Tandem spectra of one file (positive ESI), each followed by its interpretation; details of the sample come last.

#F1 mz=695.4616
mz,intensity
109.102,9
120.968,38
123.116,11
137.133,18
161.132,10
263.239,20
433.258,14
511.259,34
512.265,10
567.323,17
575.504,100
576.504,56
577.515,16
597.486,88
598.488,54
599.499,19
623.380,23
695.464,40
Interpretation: Tentative composition C37H69NaO8P+. A better scan would help confirm this. It comes off at 577 s.

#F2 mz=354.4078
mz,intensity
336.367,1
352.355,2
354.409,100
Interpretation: The ion is C24H52N+. A better scan would help confirm this. It comes off at 580 s.

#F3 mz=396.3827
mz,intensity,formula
101.064,8,
184.212,3,
185.131,4,
212.239,3,
240.268,4,
244.267,7,
272.293,5,
282.314,5,
310.292,4,
310.347,100,C21H44N+ (loss of C4H6O2)
311.349,13,
328.360,14,C21H46NO+ (loss of C4H4O)
329.364,4,
336.358,6,
340.361,3,
354.372,13,C23H48NO+ (loss of C2H2O)
355.383,5,
394.401,5,
Interpretation: Tentative composition C25H50NO2+. A better scan would help confirm this. (p = 0.87). It comes off at 580 s.

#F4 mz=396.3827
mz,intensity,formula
226.253,3,
244.261,4,
272.294,4,
282.308,4,
296.346,3,
310.348,100,C21H44N+ (loss of C4H6O2)
311.348,19,
312.360,4,
328.357,11,C21H46NO+ (loss of C4H4O)
340.361,5,C22H46NO+ (loss of C3H4O)
354.375,15,C23H48NO+ (loss of C2H2O)
355.378,5,
394.405,9,
Interpretation: Tentative composition C25H50NO2+. (p = 0.64). It comes off at 581 s.

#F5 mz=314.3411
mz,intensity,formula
142.158,3,
184.205,4,
198.221,4,
226.256,8,
240.266,6,
254.285,14,C17H36N+ (loss of C3H8O)
268.301,10,C18H38N+ (loss of C2H6O)
282.278,3,
282.316,100,C19H40N+ (loss of CH4O)
283.320,17,
314.337,17,
Interpretation: Tentative composition C20H44NO+. A better scan would help confirm this. (p = 0.80). It comes off at 585 s.

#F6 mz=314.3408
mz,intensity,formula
114.129,4,
142.160,5,C9H20N+
156.176,3,
170.189,3,
184.208,3,
198.222,4,C13H28N+
226.253,14,C15H32N+ (loss of C5H12O)
227.253,4,
244.264,6,C15H34NO+ (loss of C5H10)
245.263,3,
254.283,6,
268.298,7,
282.315,100,C19H40N+ (loss of CH4O)
283.318,17,
314.341,15,C20H44NO+ (precursor)
Interpretation: Tentative composition C20H44NO+. A better scan would help confirm this. (p = 0.80). It comes off at 586 s.

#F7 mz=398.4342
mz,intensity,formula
130.159,8,C8H20N+
212.241,14,
244.267,36,
272.293,15,
282.317,11,C19H40N+
283.313,6,
284.326,8,
300.322,7,
310.348,100,C21H44N+ (loss of C5H12O)
311.352,22,
312.354,9,
328.359,38,C21H46NO+ (loss of C5H10)
329.358,13,
338.381,9,C23H48N+ (loss of C3H8O)
396.372,8,
396.415,26,
396.466,6,
398.434,11,C26H56NO+ (precursor)
Interpretation: Tentative composition C26H56NO+. A better scan would help confirm this. (p = 0.81). It comes off at 589 s.

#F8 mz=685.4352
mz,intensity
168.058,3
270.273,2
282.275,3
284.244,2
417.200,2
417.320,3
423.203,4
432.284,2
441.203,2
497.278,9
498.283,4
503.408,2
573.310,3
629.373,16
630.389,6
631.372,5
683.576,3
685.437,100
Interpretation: Tentative composition C42H63NaO4P+. Another ion of the same compound would help confirm this. It comes off at 590 s.

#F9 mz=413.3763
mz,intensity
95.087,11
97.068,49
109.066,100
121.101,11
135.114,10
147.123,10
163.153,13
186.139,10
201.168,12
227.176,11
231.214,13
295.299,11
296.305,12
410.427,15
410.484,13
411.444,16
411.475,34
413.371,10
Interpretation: Tentative composition C29H49O+. Some main peaks are unassigned, so the spectrum may be mixed. It comes off at 591 s.

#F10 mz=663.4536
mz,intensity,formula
300.329,6,
301.208,4,
307.100,5,
363.164,4,
383.142,23,C22H24O4P+
384.147,7,
439.203,100,C26H32O4P+
440.203,24,
495.266,73,C30H40O4P+
496.265,23,
551.329,44,C34H48O4P+
552.327,12,
553.333,5,
603.513,5,
607.406,9,
608.383,4,
622.031,5,
663.459,4,C42H64O4P+ (precursor)
Interpretation: Tentatively Tris(2,4-di-tert-butylphenyl)phosphate, CC(C)(C)c1ccc(OP(=O)(Oc2ccc(C(C)(C)C)cc2C(C)(C)C)Oc2ccc(C(C)(C)C)cc2C(C)(C)C)c(C(C)(C)C)c1 (C42H63O4P, [M+H]+). (p = 0.60). It comes off at 591 s.
Structure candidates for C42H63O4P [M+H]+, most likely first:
Tris(2,4-di-tert-butylphenyl)phosphate, CC(C)(C)c1ccc(OP(=O)(Oc2ccc(C(C)(C)C)cc2C(C)(C)C)Oc2ccc(C(C)(C)C)cc2C(C)(C)C)c(C(C)(C)C)c1, p=0.60
not listed, p=0.40

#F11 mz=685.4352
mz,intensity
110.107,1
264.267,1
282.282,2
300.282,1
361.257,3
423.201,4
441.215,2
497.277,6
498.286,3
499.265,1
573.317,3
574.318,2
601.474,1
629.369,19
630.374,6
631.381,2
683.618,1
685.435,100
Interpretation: Tentative composition C42H63NaO4P+. Another ion of the same compound would help confirm this. It comes off at 592 s.

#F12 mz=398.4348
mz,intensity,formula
244.264,62,C15H34NO+
255.301,9,
272.295,30,C17H38NO+
273.292,15,
282.317,100,C19H40N+
283.326,10,
284.325,8,
296.333,20,C20H42N+
300.325,18,
310.345,77,
311.348,7,
312.317,8,
312.361,11,C21H46N+ (loss of C5H10O)
328.357,34,C21H46NO+ (loss of C5H10)
329.363,11,
338.371,10,
396.418,20,
396.455,13,
Interpretation: Tentative composition C26H56NO+. A better scan would help confirm this. (p = 0.87). It comes off at 592 s.

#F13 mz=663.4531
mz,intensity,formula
300.324,4,
327.081,17,
363.171,3,
383.138,31,
384.145,8,
439.203,100,C26H32O4P+
440.204,27,
441.208,5,
495.199,4,
495.267,84,C30H40O4P+
496.271,26,
497.269,9,
551.327,62,C34H48O4P+
552.328,21,
553.340,5,
607.394,10,C38H56O4P+ (loss of C4H8)
608.387,8,
622.048,3,
Interpretation: Likely Tris(2,4-di-tert-butylphenyl)phosphate, CC(C)(C)c1ccc(OP(=O)(Oc2ccc(C(C)(C)C)cc2C(C)(C)C)Oc2ccc(C(C)(C)C)cc2C(C)(C)C)c(C(C)(C)C)c1 (C42H63O4P, [M+H]+). (p = 0.82). It comes off at 592 s.
Structure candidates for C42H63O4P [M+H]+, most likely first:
Tris(2,4-di-tert-butylphenyl)phosphate, CC(C)(C)c1ccc(OP(=O)(Oc2ccc(C(C)(C)C)cc2C(C)(C)C)Oc2ccc(C(C)(C)C)cc2C(C)(C)C)c(C(C)(C)C)c1, p=0.82
not listed, p=0.18

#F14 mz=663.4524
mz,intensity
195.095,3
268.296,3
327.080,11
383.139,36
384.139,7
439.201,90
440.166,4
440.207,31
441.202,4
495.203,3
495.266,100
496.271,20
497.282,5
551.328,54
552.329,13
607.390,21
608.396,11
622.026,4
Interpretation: Likely Tris(2,4-di-tert-butylphenyl)phosphate, CC(C)(C)c1ccc(OP(=O)(Oc2ccc(C(C)(C)C)cc2C(C)(C)C)Oc2ccc(C(C)(C)C)cc2C(C)(C)C)c(C(C)(C)C)c1 (C42H63O4P, [M+H]+). It comes off at 593 s.

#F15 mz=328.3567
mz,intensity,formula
114.134,8,
115.129,8,
116.107,6,C6H14NO+
123.119,6,
132.138,7,
170.187,8,
185.218,7,
198.218,20,
216.233,8,C13H30NO+
217.010,6,
227.075,6,
256.293,6,
282.317,100,C19H40N+ (loss of C2H6O)
283.317,33,
326.376,10,
328.353,6,
Interpretation: C21H46NO+; most likely C21H45NO as [M+H]+. No structure assigned. A better scan would help confirm this. (p = 0.84). It comes off at 602 s.

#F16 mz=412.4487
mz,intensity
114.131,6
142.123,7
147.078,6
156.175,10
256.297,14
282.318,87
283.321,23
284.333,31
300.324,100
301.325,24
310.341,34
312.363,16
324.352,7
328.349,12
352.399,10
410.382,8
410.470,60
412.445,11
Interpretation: Tentative composition C27H58NO+. A better scan would help confirm this. It comes off at 604 s.

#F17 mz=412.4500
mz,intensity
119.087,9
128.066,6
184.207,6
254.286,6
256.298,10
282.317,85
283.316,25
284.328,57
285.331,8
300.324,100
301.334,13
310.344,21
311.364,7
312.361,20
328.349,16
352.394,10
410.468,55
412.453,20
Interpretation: Tentative composition C27H58NO+. A better scan would help confirm this. It comes off at 605 s.

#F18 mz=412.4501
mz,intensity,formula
256.300,5,C17H38N+
282.316,88,C19H40N+
283.319,19,
284.330,44,
285.334,11,
300.326,100,C19H42NO+
301.330,18,
308.332,7,
310.346,20,
311.354,7,
312.362,22,C21H46N+
313.357,6,
324.367,6,
328.359,17,C21H46NO+ (loss of C6H12)
336.356,5,
396.421,5,C26H54NO+ (loss of CH4)
410.471,47,
412.448,18,
Interpretation: Tentative composition C27H58NO+. A better scan would help confirm this. (p = 0.74). It comes off at 606 s.

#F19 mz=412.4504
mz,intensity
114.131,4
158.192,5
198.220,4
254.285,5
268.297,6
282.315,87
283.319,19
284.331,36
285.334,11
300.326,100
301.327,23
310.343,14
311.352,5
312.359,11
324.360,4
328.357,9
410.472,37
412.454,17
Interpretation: Tentative composition C27H58NO+. A better scan would help confirm this. It comes off at 608 s.

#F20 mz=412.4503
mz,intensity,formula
170.192,4,
240.273,5,
268.299,5,
282.278,4,
282.316,81,C19H40N+
283.319,14,
284.330,39,
300.325,100,C19H42NO+
301.331,19,
310.346,9,C21H44N+
311.360,3,
312.360,4,
328.356,4,
410.470,19,
412.449,17,C27H58NO+ (precursor)
Interpretation: Tentative composition C27H58NO+. A better scan would help confirm this. (p = 0.70). It comes off at 611 s.

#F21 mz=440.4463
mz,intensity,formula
114.130,12,
184.207,17,C12H26N+
191.168,9,
254.284,12,C17H36N+
296.298,12,
296.329,11,
314.307,12,C19H40NO2+
336.366,23,
352.357,100,C23H46NO+ (loss of C5H12O)
353.361,20,
354.375,55,C23H48NO+ (loss of C5H10O)
366.369,19,
370.369,10,C23H48NO2+ (loss of C5H10)
384.388,31,C24H50NO2+ (loss of C4H8)
385.388,12,
396.420,13,C26H54NO+ (loss of C2H4O)
438.381,13,
438.458,10,
Interpretation: Tentative composition C28H58NO2+. (p = 0.63). It comes off at 611 s.

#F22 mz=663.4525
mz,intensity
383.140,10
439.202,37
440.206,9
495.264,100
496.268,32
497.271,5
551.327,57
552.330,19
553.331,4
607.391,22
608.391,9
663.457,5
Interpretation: The ion is C42H64O4P+. A better scan would help confirm this. It comes off at 614 s.

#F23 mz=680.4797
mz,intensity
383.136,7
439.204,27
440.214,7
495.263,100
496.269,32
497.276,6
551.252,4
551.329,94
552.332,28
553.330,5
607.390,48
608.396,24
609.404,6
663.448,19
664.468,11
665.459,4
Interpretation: Tentative composition C42H67NO4P+. It comes off at 619 s.

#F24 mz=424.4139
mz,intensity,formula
101.063,4,
298.309,4,
338.377,100,C23H48N+ (loss of C4H6O2)
339.383,13,
340.386,4,
382.405,19,C25H52NO+ (loss of C2H2O)
383.407,6,
424.418,10,C27H54NO2+ (precursor)
Interpretation: The ion is C27H54NO2+. A better scan would help confirm this. (p = 0.96). It comes off at 620 s.

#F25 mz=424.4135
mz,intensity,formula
338.378,100,C23H48N+ (loss of C4H6O2)
339.382,20,
364.396,7,C25H50N+ (loss of C2H4O2)
368.390,4,C24H50NO+ (loss of C3H4O)
382.406,15,C25H52NO+ (loss of C2H2O)
383.407,7,
424.415,8,C27H54NO2+ (precursor)
Interpretation: Tentative composition C27H54NO2+. (p = 0.76). It comes off at 621 s.

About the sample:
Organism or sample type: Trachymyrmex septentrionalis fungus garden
Mass spectrometer: maXis
Study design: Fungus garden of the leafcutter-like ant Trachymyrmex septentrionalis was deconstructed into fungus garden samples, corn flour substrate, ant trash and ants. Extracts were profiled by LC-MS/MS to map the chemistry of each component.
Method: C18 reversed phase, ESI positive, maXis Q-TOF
Material: fungus garden
Extract: dichloromethane:methanol 2:1
Dataset: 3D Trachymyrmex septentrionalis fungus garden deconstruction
